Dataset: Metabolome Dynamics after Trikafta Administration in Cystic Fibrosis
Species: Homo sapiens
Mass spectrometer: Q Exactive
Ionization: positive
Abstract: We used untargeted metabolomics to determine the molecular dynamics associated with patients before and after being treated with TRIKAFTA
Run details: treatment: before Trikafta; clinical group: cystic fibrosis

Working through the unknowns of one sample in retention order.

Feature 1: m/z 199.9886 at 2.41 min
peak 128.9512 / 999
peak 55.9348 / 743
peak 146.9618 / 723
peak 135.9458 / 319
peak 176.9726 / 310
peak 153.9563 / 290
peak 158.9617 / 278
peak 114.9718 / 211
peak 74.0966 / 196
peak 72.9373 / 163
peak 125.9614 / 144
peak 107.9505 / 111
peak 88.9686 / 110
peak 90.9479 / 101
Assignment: Reads as inorganic or metal-containing ion. Estimated probability 0.80.

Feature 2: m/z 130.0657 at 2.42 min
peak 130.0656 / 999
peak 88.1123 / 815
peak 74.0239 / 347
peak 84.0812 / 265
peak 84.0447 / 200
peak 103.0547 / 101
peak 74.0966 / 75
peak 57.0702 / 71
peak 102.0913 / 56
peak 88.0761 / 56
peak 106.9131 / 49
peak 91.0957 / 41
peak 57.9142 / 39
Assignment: Composition C9H8N+; not identified further. This ion alone may not settle the call.

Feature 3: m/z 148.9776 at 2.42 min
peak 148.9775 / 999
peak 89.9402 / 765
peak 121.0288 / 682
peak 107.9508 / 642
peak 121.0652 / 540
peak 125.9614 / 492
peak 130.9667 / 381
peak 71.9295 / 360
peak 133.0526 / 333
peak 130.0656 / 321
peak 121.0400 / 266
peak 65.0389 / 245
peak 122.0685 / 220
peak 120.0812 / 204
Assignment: Reads as inorganic or metal-containing ion. This scan alone may not settle the call. Estimated probability 0.78.
